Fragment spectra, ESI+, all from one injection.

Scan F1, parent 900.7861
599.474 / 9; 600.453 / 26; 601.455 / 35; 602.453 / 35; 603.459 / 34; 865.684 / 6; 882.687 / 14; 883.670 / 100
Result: Best ion formula, uncertain: C57H104NO6+. The selected precursor is its M+2 isotope peak. RT = 27.1 min

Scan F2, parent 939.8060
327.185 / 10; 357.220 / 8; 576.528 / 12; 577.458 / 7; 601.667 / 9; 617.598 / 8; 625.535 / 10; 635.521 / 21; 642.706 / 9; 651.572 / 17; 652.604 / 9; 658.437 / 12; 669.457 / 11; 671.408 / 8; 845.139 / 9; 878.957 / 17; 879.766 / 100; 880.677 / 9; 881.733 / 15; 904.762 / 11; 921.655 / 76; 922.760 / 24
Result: Best ion formula, uncertain: C59H107N2O6+. Another ion of the same compound would help confirm this. RT = 27.1 min

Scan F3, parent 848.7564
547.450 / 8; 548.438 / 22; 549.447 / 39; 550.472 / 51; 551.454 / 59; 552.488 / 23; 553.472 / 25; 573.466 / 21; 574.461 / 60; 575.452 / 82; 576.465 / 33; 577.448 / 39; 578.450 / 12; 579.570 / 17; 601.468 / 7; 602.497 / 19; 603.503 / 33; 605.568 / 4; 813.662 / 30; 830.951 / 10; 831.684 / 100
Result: Best ion formula, uncertain: C53H100NO6+. The selected precursor is its M+2 isotope peak. RT = 27.1 min

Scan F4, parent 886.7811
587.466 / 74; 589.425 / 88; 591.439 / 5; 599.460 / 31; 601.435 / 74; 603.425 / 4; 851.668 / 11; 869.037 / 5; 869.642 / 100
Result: Best ion formula, uncertain: C56H104NO6+. Much of the strong signal is not assigned to this ion. RT = 27.3 min

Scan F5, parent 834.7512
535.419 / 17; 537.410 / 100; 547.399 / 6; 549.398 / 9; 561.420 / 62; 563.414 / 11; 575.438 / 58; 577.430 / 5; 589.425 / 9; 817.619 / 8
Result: Ion formula C52H100NO6+; adduct and structure open. A better scan would help confirm this. Much of the strong signal is not assigned to this ion. RT = 27.3 min

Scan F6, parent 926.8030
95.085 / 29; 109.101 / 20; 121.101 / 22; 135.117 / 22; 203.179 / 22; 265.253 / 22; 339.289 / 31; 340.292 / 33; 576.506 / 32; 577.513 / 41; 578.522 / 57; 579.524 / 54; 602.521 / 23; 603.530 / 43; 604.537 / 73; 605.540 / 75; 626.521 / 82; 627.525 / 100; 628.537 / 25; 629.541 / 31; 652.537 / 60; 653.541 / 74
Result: Best ion formula, uncertain: C59H106NO6+. The selected precursor is its M+2 isotope peak. RT = 27.3 min

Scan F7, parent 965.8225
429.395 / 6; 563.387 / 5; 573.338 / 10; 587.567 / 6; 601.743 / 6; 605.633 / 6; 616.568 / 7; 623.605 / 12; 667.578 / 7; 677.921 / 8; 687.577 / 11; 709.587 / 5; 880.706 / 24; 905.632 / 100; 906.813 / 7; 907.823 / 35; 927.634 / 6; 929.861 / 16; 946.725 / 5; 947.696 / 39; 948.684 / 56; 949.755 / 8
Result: Best ion formula, uncertain: C61H109N2O6+. Another ion of the same compound would help confirm this. RT = 27.4 min

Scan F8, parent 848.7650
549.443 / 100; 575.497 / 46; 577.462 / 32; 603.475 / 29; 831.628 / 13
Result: Best ion formula, uncertain: C53H102NO6+. RT = 27.4 min

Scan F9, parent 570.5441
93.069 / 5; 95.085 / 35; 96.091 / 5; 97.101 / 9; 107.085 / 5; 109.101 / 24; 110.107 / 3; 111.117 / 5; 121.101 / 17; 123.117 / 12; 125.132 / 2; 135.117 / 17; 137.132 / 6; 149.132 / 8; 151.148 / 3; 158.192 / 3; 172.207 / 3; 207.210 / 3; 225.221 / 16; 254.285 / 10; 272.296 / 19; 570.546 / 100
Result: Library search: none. No confident formula. Small ions: 151.148 C11H19+, 149.132 C11H17+, 137.132 C10H17+, 135.117 C10H15+, 125.132 C9H17+, 123.117 C9H15+, 121.101 C9H13+, 111.117 C8H15+, 109.101 C8H13+, 107.085 C8H11+, 97.101 C7H13+, 95.085 C7H11+, 93.069 C7H9+. RT = 27.4 min

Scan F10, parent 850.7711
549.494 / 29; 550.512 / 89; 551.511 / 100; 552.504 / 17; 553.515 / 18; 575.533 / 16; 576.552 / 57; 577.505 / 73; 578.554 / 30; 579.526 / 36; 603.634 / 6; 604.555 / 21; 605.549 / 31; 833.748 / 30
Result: Ion formula C53H102NO6+; adduct and structure open. The selected precursor is its M+2 isotope peak. RT = 27.4 min

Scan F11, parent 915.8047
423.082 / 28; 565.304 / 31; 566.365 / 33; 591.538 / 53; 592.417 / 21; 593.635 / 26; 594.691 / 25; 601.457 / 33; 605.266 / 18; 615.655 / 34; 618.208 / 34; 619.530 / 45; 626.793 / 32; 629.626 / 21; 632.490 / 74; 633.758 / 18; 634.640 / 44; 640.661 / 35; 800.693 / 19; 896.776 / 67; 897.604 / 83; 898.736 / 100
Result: Best ion formula, uncertain: C57H107N2O6+. Another ion of the same compound would help confirm this. RT = 27.5 min

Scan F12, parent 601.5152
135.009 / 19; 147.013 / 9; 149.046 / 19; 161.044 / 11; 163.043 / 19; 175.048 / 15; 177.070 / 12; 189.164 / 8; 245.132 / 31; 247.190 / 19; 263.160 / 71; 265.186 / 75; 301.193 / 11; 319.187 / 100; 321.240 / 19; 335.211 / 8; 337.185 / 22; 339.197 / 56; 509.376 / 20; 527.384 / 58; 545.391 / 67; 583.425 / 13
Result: Best ion formula, uncertain: C39H69O4+. A better scan would help confirm this. Much of the strong signal is not assigned to this ion. RT = 27.5 min

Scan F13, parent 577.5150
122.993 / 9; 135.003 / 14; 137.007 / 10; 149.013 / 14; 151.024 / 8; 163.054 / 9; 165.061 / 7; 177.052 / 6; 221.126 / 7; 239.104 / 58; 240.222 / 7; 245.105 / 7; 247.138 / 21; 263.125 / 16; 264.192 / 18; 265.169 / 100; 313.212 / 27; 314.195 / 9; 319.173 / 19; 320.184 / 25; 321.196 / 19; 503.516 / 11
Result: Ion formula C37H69O4+; adduct and structure open. A better scan would help confirm this. Much of the strong signal is not assigned to this ion. RT = 27.5 min

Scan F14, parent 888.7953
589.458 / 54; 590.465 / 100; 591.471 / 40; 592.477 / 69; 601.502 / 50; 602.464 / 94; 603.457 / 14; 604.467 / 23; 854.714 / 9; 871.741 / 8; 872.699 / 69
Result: Best ion formula, uncertain: C56H106NO6+. Much of the strong signal is not assigned to this ion. RT = 27.6 min

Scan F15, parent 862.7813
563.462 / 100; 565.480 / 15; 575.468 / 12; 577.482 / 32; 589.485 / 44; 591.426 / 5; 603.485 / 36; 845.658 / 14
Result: Ion formula C54H104NO6+; adduct and structure open. A better scan would help confirm this. RT = 27.7 min

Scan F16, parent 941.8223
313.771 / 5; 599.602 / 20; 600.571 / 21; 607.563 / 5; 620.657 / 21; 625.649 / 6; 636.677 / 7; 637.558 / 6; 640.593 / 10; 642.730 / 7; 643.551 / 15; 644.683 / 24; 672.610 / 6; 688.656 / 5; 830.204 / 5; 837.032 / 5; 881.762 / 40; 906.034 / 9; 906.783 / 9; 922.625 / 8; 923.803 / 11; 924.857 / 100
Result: Ion formula C59H109N2O6+; adduct and structure open. Another ion of the same compound would help confirm this. RT = 27.7 min

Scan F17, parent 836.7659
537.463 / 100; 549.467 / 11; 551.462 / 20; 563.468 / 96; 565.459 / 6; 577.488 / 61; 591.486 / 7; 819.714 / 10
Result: Best ion formula, uncertain: C52H102NO6+. Much of the strong signal is not assigned to this ion. RT = 27.7 min

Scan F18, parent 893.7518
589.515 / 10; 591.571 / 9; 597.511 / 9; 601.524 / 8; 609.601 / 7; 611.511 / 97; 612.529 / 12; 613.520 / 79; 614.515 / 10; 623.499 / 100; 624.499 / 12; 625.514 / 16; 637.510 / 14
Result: C56H102NaO6+; most likely C56H102O6 as [M+Na]+. No structure assigned. RT = 27.8 min

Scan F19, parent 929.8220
578.593 / 6; 579.521 / 9; 580.569 / 5; 604.660 / 16; 605.619 / 28 "C41H81O2+"; 606.519 / 38 "C38H70O5+•"; 607.525 / 54 "C38H71O5+"; 608.536 / 31; 625.482 / 5; 626.594 / 6; 627.577 / 13; 628.486 / 23; 629.522 / 19 "C39H69N2O4+"; 630.488 / 21; 632.547 / 5; 647.454 / 5; 655.605 / 9; 656.497 / 8; 673.571 / 5; 894.600 / 10; 911.935 / 22; 912.755 / 100
Result: Best ion formula, uncertain: C58H109N2O6+. Another ion of the same compound would help confirm this. RT = 27.8 min

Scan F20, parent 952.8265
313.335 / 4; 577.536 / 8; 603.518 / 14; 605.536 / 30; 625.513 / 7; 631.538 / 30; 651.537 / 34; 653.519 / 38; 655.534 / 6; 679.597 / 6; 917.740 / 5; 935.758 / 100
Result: Best ion formula, uncertain: C61H110NO6+. Much of the strong signal is not assigned to this ion. RT = 27.8 min

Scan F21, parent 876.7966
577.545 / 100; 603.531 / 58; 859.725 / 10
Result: Best ion formula, uncertain: C55H106NO6+. RT = 27.8 min

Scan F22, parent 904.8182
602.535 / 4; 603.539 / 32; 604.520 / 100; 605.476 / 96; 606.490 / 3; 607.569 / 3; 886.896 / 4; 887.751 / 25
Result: Best ion formula, uncertain: C57H108NO6+. The selected precursor is its M+2 isotope peak. RT = 27.9 min

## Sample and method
Organism or sample type: Homo sapiens
Acquired on: LTQ Velos ETD
Method: LC-MS/MS lipidomics positive mode
Material: blood plasma
Clinical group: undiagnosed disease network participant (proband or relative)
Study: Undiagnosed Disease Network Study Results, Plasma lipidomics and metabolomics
